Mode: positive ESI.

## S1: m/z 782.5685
{163.9260, 71}
{184.0747, 81}
{339.7975, 62}
{488.4816, 72} = C33H62NO+
{723.4949, 111} = C41H72O8P+ (C3H9N lost)
{782.5667, 999} = precursor
Call: Ion C44H81NO8P+, likely [M+H]+ of C44H80NO8P; structure open. Elutes at 1517 s.

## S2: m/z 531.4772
{76.0495, 26}
{79.9581, 22}
{107.0503, 51} = C7H7O+
{149.0599, 186} = C9H9O2+
{167.0701, 207} = C9H11O3+
{184.0061, 32}
{419.3521, 999} = C27H47O3+
{475.4159, 532} = C31H55O3+ (C4H8 lost)
Call: Likely Irganox 1076, CCCCCCCCCCCCCCCCCCOC(=O)CCc1cc(C(C)(C)C)c(O)c(C(C)(C)C)c1 or a close isomer (C35H62O3, [M+H]+). Likely class: Fatty Acyls. Elutes at 1533 s.
Possible structures for C35H62O3 [M+H]+ (probability): Irganox 1076, CCCCCCCCCCCCCCCCCCOC(=O)CCc1cc(C(C)(C)C)c(O)c(C(C)(C)C)c1 (0.38) | not listed (0.62)

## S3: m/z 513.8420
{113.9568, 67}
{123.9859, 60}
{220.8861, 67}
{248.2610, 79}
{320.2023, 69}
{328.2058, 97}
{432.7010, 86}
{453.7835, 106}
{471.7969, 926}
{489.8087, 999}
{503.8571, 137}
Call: Reads as inorganic or metal-containing ion. Elutes at 1527 s.

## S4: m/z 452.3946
{65.9925, 34}
{110.9444, 30}
{139.0447, 27}
{169.0557, 31}
{225.2637, 29}
{239.1491, 999} = C10H23O6+
{242.7594, 29}
{269.7036, 28}
{373.9807, 33}
{393.1104, 30}
{435.3697, 413} = C24H51O6+ (NH3 lost)
{452.3971, 435} = precursor
Call: Likely CCCCCCCCCCCCCCOCCOCCOCCOCCOCCO or a close isomer (C24H50O6, [M+NH4]+). Likely class: Organooxygen compounds. This scan alone may not settle the call. Elutes at 1556 s.
Possible structures for C24H50O6 [M+NH4]+ (probability): CCCCCCCCCCCCCCOCCOCCOCCOCCOCCO (0.70) | not listed (0.30)

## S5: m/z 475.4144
{107.0500, 363} = C7H7O+
{134.0903, 60}
{149.0600, 999} = C9H9O2+
{167.0704, 581} = C9H11O3+
{189.1064, 55}
{214.8474, 65}
{258.2110, 63}
{266.9750, 70}
{274.1529, 69}
{353.2005, 80}
{357.0204, 73}
{385.9008, 75}
{419.3528, 736} = C27H47O3+ (C4H8 lost)
{460.7984, 80}
{460.8633, 77}
Call: Tentatively octadecyl 3-(3-tert-butyl-4-hydroxyphenyl)propanoate, CCCCCCCCCCCCCCCCCCOC(=O)CCc1ccc(O)c(C(C)(C)C)c1 or a related isomer (C31H54O3, [M+H]+). Likely class: Fatty Acyls. Elutes at 1511 s.
Possible structures for C31H54O3 [M+H]+ (probability): octadecyl 3-(3-tert-butyl-4-hydroxyphenyl)propanoate, CCCCCCCCCCCCCCCCCCOC(=O)CCc1ccc(O)c(C(C)(C)C)c1 (0.34) | tetradecyl 3-(3,5-ditert-butyl-4-hydroxyphenyl)propanoate, CCCCCCCCCCCCCCOC(=O)CCc1cc(C(C)(C)C)c(O)c(C(C)(C)C)c1 (0.06) | octadecan-2-yl 3-(3-tert-butyl-4-hydroxyphenyl)propanoate, CCCCCCCCCCCCCCCCC(C)OC(=O)CCc1ccc(O)c(C(C)(C)C)c1 (0.04) | octadecyl 3-(2-tert-butyl-4-hydroxyphenyl)propanoate, CCCCCCCCCCCCCCCCCCOC(=O)CCc1ccc(O)cc1C(C)(C)C (0.04) | not listed (0.52)

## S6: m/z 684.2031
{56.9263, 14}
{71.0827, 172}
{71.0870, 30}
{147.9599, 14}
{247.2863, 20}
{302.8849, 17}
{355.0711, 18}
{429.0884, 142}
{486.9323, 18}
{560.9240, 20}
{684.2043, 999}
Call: Reads as siloxane background ion. This scan alone may not settle the call. Elutes at 1508 s.

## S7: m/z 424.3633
{95.9144, 22}
{109.0532, 28}
{116.9210, 24}
{239.1491, 999} = C10H23O6+
{261.9559, 29}
{263.9925, 31}
{316.0956, 30}
{377.0760, 31}
{407.3377, 445} = C22H47O6+ (NH3 lost)
{424.3657, 289} = precursor
Call: Likely Laureth-5, CCCCCCCCCCCCOCCOCCOCCOCCOCCO or a close isomer (C22H46O6, [M+NH4]+). Elutes at 1556 s.
Possible structures for C22H46O6 [M+NH4]+ (probability): Laureth-5, CCCCCCCCCCCCOCCOCCOCCOCCOCCO (0.81) | not listed (0.19)

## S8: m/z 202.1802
{70.9657, 256}
{70.9702, 250}
{76.9277, 30}
{100.1130, 71} = C6H14N+
{102.0918, 578} = C5H12NO+
{113.9640, 39}
{144.1384, 67} = C8H18NO+ (C3H6O lost)
{159.9700, 49}
{184.1703, 47} = C11H22NO+ (H2O lost)
{195.1867, 39}
{202.1803, 999} = precursor
Call: Ion formula C11H24NO2+; adduct and structure open. This scan alone may not settle the call. Elutes at 1532 s.
Possible structures for C11H20O2 [M+NH4]+ (probability): Cyclohexyl isovalerate, CC(C)CC(=O)OC1CCCCC1 (0.25) | not listed (0.75)

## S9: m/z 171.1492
{52.0743, 38}
{57.0707, 54} = C4H9+
{69.0706, 69} = C5H9+
{70.0660, 53} = C4H8N+
{72.0453, 116} = C3H6NO+ (C6H13N lost)
{80.9268, 56}
{89.0717, 221} = C3H9N2O+ (C6H10 lost)
{100.1127, 92} = C6H14N+ (C3H5NO lost)
{102.0922, 67} = C5H12NO+ (C4H7N lost)
{111.0922, 99} = C6H11N2+ (C3H8O lost)
{113.1075, 393} = C6H13N2+ (C3H6O lost)
{125.0966, 47} = C8H13O+ (CH6N2 lost)
{128.1078, 74} = C7H14NO+ (C2H5N lost)
{153.0911, 101}
{153.1386, 57} = C9H17N2+ (H2O lost)
{154.1339, 208}
{171.1498, 999} = precursor
Call: Ion C9H19N2O+, likely [M+H]+ of C9H18N2O; structure open. Elutes at 1534 s.

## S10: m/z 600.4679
{187.1971, 44}
{383.3159, 58}
{415.2546, 176} = C18H39O10+
{455.5234, 49}
{600.4667, 999} = precursor
Call: Tentatively Polidocanol, CCCCCCCCCCCCOCCOCCOCCOCCOCCOCCOCCOCCOCCO or a related isomer (C30H62O10, [M+NH4]+). This scan alone may not settle the call. Elutes at 1526 s.
Possible structures for C30H62O10 [M+NH4]+ (probability): Polidocanol, CCCCCCCCCCCCOCCOCCOCCOCCOCCOCCOCCOCCOCCO (0.63) | not listed (0.37)

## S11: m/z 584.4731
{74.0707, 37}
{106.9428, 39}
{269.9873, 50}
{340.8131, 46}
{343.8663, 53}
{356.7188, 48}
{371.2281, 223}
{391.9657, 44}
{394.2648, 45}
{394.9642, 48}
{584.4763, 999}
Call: Ion formula probably C30H66NO9+. This scan alone may not settle the call. Elutes at 1519 s.

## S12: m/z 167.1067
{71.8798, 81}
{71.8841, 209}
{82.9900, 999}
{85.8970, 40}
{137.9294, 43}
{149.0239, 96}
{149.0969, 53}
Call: Ion formula probably C10H15O2+. This scan alone may not settle the call. Much of the strong signal is not assigned to this ion. Elutes at 1523 s.

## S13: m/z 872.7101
{61.9878, 37}
{193.9375, 41}
{399.8503, 49}
{687.6266, 292} = C45H83O4+
{723.6061, 53} = C44H84O5P+
{872.7169, 999} = precursor
Call: Ion formula probably C50H99NO8P+. This scan alone may not settle the call. Elutes at 1527 s.

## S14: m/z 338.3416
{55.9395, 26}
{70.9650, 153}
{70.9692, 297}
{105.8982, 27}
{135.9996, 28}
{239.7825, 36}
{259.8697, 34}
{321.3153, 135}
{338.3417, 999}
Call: Ion formula C22H44NO+; adduct and structure open. This scan alone may not settle the call. Elutes at 1555 s.

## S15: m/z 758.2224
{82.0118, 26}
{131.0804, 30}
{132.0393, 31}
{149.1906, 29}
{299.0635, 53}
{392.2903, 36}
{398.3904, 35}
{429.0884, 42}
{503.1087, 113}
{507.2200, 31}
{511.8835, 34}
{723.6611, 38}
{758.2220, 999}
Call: Reads as siloxane background ion. This scan alone may not settle the call. Elutes at 1532 s.

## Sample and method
Organism or sample type: Mus musculus
Acquired on: Q Exactive
Genotype: wild type
Material: whole brain
Extract: chloroform lipid extract, 3x diluted
Project: MetaboLights MTBLS378 - GNPS FDR-controlled metabolite annotation for high-resolution imaging mass spectrometry imaging MS (LC-MS assay)
